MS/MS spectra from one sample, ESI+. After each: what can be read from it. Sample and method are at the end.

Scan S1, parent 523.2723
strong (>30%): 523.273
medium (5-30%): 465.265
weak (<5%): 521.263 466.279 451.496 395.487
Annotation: Ranked ion formulas (unconfirmed): C24H43O12+ (score 0.10, explains 67%); C28H45O5P2+ (score 0.09, explains 67%). Eluted at 4.3 min.

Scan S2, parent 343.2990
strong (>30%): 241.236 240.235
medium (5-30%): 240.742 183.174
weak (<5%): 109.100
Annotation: Composition C19H39N2O3+; not identified further. Another ion of the same compound would help confirm this. Some main peaks are unassigned, so the spectrum may be mixed. Eluted at 6.3 min.

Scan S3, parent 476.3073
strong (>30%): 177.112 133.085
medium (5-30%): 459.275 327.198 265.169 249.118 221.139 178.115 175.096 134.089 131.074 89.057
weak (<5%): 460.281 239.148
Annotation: [M+NH4]+ of C20H42O11, probably decaethylene glycol, OCCOCCOCCOCCOCCOCCOCCOCCOCCOCCO. Estimated probability 0.87. Eluted at 3.7 min.
Possible structures for C20H42O11 [M+NH4]+ (probability): 87% decaethylene glycol, OCCOCCOCCOCCOCCOCCOCCOCCOCCOCCO; 13% other
Peak assignments: 459.275: C20H43O11+ (loss of NH3); 327.198: C14H31O8+ from *OCCOCCOCCOCCOCCOCCOCCO; 239.148: C10H23O6+ from *OCCOCCOCCOCCOCCO; 221.139: C10H21O5+ from *CCOCCOCCOCCOCCO; 177.112: C8H17O4+ from *CCOCCOCCOCCO; 175.096: C8H15O4+; 133.085: C6H13O3+ from *CCOCCOCCO

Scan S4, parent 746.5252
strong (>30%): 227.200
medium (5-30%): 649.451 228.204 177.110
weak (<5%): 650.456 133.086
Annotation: Likely CCCCCCCCCCCC(=O)OCCOCCOCCOCCOCCOCCOCCOCCOCCOCCOCCOCCO or a close isomer (C36H72O14, [M+NH4]+). Estimated probability 0.70. Eluted at 8.2 min.
Possible structures for C36H72O14 [M+NH4]+ (probability): 70% CCCCCCCCCCCC(=O)OCCOCCOCCOCCOCCOCCOCCOCCOCCOCCOCCOCCO; 30% other
Peak assignments: 649.451: C34H65O11+ (loss of C2H11NO3); 227.200: C14H27O2+; 177.110: C8H17O4+; 133.086: C6H13O3+

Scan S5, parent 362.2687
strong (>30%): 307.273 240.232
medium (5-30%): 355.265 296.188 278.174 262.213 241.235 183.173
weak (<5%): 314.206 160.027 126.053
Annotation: Ion formula probably C20H37NNaO3+. Another ion of the same compound would help confirm this. Estimated probability 0.87. Eluted at 6.3 min.
Peak assignments: 278.174: C14H25NNaO3+ (loss of C6H12); 262.213: C15H29NNaO+; 240.232: C15H30NO+; 183.173: C12H23O+

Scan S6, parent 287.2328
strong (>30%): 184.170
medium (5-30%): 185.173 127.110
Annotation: [M+H]+ of C15H30N2O3, probably carboxymethyl-dimethyl-[3-(octanoylamino)propyl]azanium, CCCCCCCC(=O)NCCC[N+](C)(C)CC(=O)[O-]. Estimated probability 0.82. Eluted at 4.5 min.
Possible structures for C15H30N2O3 [M+H]+ (probability): 82% carboxymethyl-dimethyl-[3-(octanoylamino)propyl]azanium, CCCCCCCC(=O)NCCC[N+](C)(C)CC(=O)[O-]; 18% other
Peak assignments: 184.170: C11H22NO+ from *CCCNC(=O)CCCCCCC; 127.110: C8H15O+ from *C(=O)CCCCCCC

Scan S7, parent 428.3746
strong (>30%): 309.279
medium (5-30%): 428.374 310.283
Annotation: Tentatively CCCCCCCCC=CCCCCCCCC(=O)OCC[N+](C)(CCO)CCO or a related isomer (C25H50NO4, [M]+). Estimated probability 0.59. Eluted at 8.4 min.
Possible structures for C25H50NO4 [M]+ (probability): 59% CCCCCCCCC=CCCCCCCCC(=O)OCC[N+](C)(CCO)CCO; 41% other
Peak assignments: 428.374: C25H50NO4+ precursor; 309.279: C20H37O2+

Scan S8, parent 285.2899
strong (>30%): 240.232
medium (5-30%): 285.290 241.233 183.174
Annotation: Likely N-[3-(Dimethylamino)propyl]dodecanamide, CCCCCCCCCCCC(=O)NCCCN(C)C or a close isomer (C17H36N2O, [M+H]+). Estimated probability 0.90. Eluted at 6.3 min.
Possible structures for C17H36N2O [M+H]+ (probability): 90% N-[3-(Dimethylamino)propyl]dodecanamide, CCCCCCCCCCCC(=O)NCCCN(C)C; 10% other
Peak assignments: 285.290: C17H37N2O+ precursor; 240.232: C15H30NO+ (loss of C2H7N); 183.174: C12H23O+

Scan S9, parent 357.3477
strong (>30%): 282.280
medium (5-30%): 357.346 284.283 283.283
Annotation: Ion C21H45N2O2+, likely [M+H]+ of C21H44N2O2; structure open. This scan alone may not settle the call. Estimated probability 0.81. Eluted at 7.7 min.
Possible structures for C21H44N2O2 [M+H]+ (probability): 9% N-[3-(2-hydroxyethylamino)propyl]hexadecanamide, CCCCCCCCCCCCCCCC(=O)NCCCNCCO; 7% 3-(hexadecanoylamino)-N,N-dimethylpropan-1-amine oxide, CCCCCCCCCCCCCCCC(=O)NCCC[N+](C)(C)[O-]; 84% other
Peak assignments: 357.346: C21H45N2O2+ precursor; 282.280: C18H36NO+ (loss of C3H9NO)

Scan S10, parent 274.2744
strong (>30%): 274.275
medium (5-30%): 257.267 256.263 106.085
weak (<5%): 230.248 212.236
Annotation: Ion C16H36NO2+, likely [M+H]+ of C16H35NO2; structure open. Estimated probability 0.86. Eluted at 6.3 min.
Possible structures (probability): 8% Lauryldiethanolamine, CCCCCCCCCCCCN(CCO)CCO as [M+H]+; 6% Palmitic acid, CCCCCCCCCCCCCCCC(=O)O as [M+NH4]+; 86% other
Peak assignments: 274.275: C16H36NO2+ precursor; 256.263: C16H34NO+ (loss of H2O); 230.248: C14H32NO+ (loss of C2H4O); 212.236: C14H30N+ (loss of C2H6O2); 106.085: C4H12NO2+

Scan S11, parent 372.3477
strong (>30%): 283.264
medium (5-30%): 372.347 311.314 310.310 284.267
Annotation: Ion C22H46NO3+, likely [M+H]+ of C22H45NO3; structure open. Estimated probability 0.82. Eluted at 8.4 min.
Possible structures for C22H46NO3 [M]+ (probability): 11% 2-hexadecanoyloxyethyl-(2-hydroxyethyl)-dimethylazanium, CCCCCCCCCCCCCCCC(=O)OCC[N+](C)(C)CCO; 89% other
Peak assignments: 372.347: C22H46NO3+ precursor; 310.310: C20H40NO+ (loss of C2H6O2); 283.264: C18H35O2+ (loss of C4H11NO)

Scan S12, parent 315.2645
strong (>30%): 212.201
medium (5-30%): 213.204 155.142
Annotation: [M+H]+ of C17H34N2O3; best candidate, uncertain: 2-[3-(decanoylamino)propyl-dimethylazaniumyl]acetate, CCCCCCCCCC(=O)NCCC[N+](C)(C)CC(=O)[O-]. Estimated probability 0.54. Eluted at 5.4 min.
Possible structures for C17H34N2O3 [M+H]+ (probability): 54% 2-[3-(decanoylamino)propyl-dimethylazaniumyl]acetate, CCCCCCCCCC(=O)NCCC[N+](C)(C)CC(=O)[O-]; 46% other
Peak assignments: 212.201: C13H26NO+; 155.142: C10H19O+

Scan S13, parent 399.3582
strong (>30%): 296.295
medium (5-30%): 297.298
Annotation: Likely pendecamaine, CCCCCCCCCCCCCCCC(=O)NCCC[N+](C)(C)CC(=O)[O-] or a close isomer (C23H46N2O3, [M+H]+). Estimated probability 0.80. Eluted at 7.8 min.
Possible structures for C23H46N2O3 [M+H]+ (probability): 80% pendecamaine, CCCCCCCCCCCCCCCC(=O)NCCC[N+](C)(C)CC(=O)[O-]; 20% other
Peak assignments: 296.295: C19H38NO+

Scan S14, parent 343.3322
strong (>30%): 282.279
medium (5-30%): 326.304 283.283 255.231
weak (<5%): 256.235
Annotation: Ion C20H43N2O2+, likely [M+H]+ of C20H42N2O2; structure open. Estimated probability 0.99. Eluted at 7.6 min.
Possible structures for C20H42N2O2 [M+H]+ (probability): 30% N-[2-(2-hydroxyethylamino)ethyl]hexadecanamide, CCCCCCCCCCCCCCCC(=O)NCCNCCO; 9% CCCCCCCCCCCCCCCC(=O)N(CCN)CCO (in silico); 61% other
Peak assignments: 326.304: C20H40NO2+ (loss of NH3); 282.279: C18H36NO+ (loss of C2H7NO); 255.231: C16H31O2+ (loss of C4H12N2)

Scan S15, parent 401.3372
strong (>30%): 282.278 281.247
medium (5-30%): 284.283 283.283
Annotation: Tentatively CCCCCCCCCCCCCCCC(=O)NCCN(CCO)CC(=O)O or a related isomer (C22H44N2O4, [M+H]+). Estimated probability 0.62. Eluted at 7.6 min.
Possible structures for C22H44N2O4 [M+H]+ (probability): 62% CCCCCCCCCCCCCCCC(=O)NCCN(CCO)CC(=O)O; 38% other
Peak assignments: 282.278: C18H36NO+; 281.247: C18H33O2+

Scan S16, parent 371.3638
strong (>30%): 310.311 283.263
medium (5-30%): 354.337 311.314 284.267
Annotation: Ion C22H47N2O2+, likely [M+H]+ of C22H46N2O2; structure open. Estimated probability 0.96. Eluted at 8.3 min.
Possible structures for C22H46N2O2 [M+H]+ (probability): 30% N-[2-(2-hydroxyethylamino)ethyl]octadecanamide, CCCCCCCCCCCCCCCCCC(=O)NCCNCCO; 3% N-(2-aminoethyl)-N-(2-hydroxyethyl)octadecanamide, CCCCCCCCCCCCCCCCCC(=O)N(CCN)CCO; 67% other
Peak assignments: 354.337: C22H44NO2+ (loss of NH3); 310.311: C20H40NO+ (loss of C2H7NO); 283.263: C18H35O2+ (loss of C4H12N2)

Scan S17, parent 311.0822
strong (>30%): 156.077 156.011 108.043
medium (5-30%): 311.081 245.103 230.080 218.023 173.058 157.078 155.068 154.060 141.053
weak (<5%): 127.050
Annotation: [M+H]+ of C12H14N4O4S, probably Sulfadimethoxine, COc1cc(NS(=O)(=O)c2ccc(N)cc2)nc(OC)n1. Estimated probability 0.78. Eluted at 4.8 min.
Possible structures for C12H14N4O4S [M+H]+ (probability): 78% Sulfadimethoxine, COc1cc(NS(=O)(=O)c2ccc(N)cc2)nc(OC)n1; 9% sulphamoprine, COc1cc(OC)nc(NS(=O)(=O)c2ccc(N)cc2)n1; 5% Sulfadoxine, COc1ncnc(NS(=O)(=O)c2ccc(N)cc2)c1OC; 8% other
Peak assignments: 311.081: C12H15N4O4S+ precursor; 245.103: C12H13N4O2+ (loss of H2O2S); 218.023: C6H8N3O4S+ from *S(=O)(=O)Nc1cc(OC)nc(OC)n1; 156.077: C6H10N3O2+ from *Nc1cc(OC)nc(OC)n1; 156.011: C6H6NO2S+ from *S(=O)(=O)c1ccc(N)cc1; 154.060: C6H8N3O2+ from *Nc1cc(OC)nc(OC)n1; 127.050: C5H7N2O2+; 108.043: C6H6NO+

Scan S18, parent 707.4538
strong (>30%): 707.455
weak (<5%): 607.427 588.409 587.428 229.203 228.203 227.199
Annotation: Ion formula probably C34H68NaO13+. This scan alone may not settle the call. Eluted at 8.2 min.

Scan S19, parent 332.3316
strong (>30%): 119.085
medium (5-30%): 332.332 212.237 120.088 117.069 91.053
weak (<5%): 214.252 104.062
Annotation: Likely dodecyl-[(4-ethylphenyl)methyl]-dimethylazanium, CCCCCCCCCCCC[N+](C)(C)Cc1ccc(CC)cc1 or a close isomer (C23H42N, [M]+). Likely class: Benzene and substituted derivatives. Estimated probability 0.72. Eluted at 8.3 min.
Possible structures for C23H42N [M]+ (probability): 72% dodecyl-[(4-ethylphenyl)methyl]-dimethylazanium, CCCCCCCCCCCC[N+](C)(C)Cc1ccc(CC)cc1; 28% other
Peak assignments: 332.332: C23H42N+ precursor; 214.252: C14H32N+; 212.237: C14H30N+; 119.085: C9H11+; 117.069: C9H9+; 91.053: C7H7+

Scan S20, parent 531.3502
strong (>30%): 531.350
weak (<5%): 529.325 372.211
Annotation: Ion formula probably C26H52NaO9+. This scan alone may not settle the call. Eluted at 8.4 min.

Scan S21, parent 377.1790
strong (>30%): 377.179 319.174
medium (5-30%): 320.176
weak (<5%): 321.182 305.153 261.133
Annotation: Ion formula probably C15H30NaO9+. Estimated probability 0.77. Eluted at 3.6 min.

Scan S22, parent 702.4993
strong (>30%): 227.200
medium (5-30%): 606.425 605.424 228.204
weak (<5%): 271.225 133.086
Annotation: Tentatively CCCCCCCCCCCC(=O)OCCOCCOCCOCCOCCOCCOCCOCCOCCOCCOCCO or a related isomer (C34H68O13, [M+NH4]+). Estimated probability 0.68. Eluted at 8.3 min.
Possible structures for C34H68O13 [M+NH4]+ (probability): 68% CCCCCCCCCCCC(=O)OCCOCCOCCOCCOCCOCCOCCOCCOCCOCCOCCO; 32% other
Peak assignments: 605.424: C32H61O10+ (loss of C2H11NO3); 271.225: C16H31O3+; 227.200: C14H27O2+; 133.086: C6H13O3+

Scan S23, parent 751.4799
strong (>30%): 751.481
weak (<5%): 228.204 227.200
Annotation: Tentatively CCCCCCCCCCCC(=O)OCCOCCOCCOCCOCCOCCOCCOCCOCCOCCOCCOCCO or a related isomer (C36H72O14, [M+Na]+). Estimated probability 0.58. Eluted at 8.2 min.
Possible structures for C36H72O14 [M+Na]+ (probability): 58% CCCCCCCCCCCC(=O)OCCOCCOCCOCCOCCOCCOCCOCCOCCOCCOCCOCCO; 42% other
Peak assignments: 751.481: C36H72NaO14+ precursor; 227.200: C14H27O2+

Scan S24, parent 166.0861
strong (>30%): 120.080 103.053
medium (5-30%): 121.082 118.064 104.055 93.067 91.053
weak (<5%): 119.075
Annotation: [M+H]+ of C9H11NO2; best candidate, uncertain: Phenylalanine, NC(Cc1ccccc1)C(=O)O. Estimated probability 0.67. Eluted at 0.9 min.
Possible structures for C9H11NO2 [M+H]+ (probability): 67% Phenylalanine, NC(Cc1ccccc1)C(=O)O; 33% other
Peak assignments: 120.080: C8H10N+ (loss of CH2O2); 118.064: C8H8N+ (loss of CH4O2); 103.053: C8H7+ (loss of CH5NO2); 91.053: C7H7+ (loss of C2H5NO2)

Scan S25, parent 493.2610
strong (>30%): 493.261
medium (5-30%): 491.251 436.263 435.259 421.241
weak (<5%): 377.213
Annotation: Ranked ion formulas (unconfirmed): C23H41O11+ (score 0.14, explains 100%). Eluted at 4.4 min.

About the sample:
Source given for the study: Homo sapiens
Instrument: maXis
Material: child mattress dust
Health: no asthma
Data set: Mattress Dust
Keywords: asthma
MassIVE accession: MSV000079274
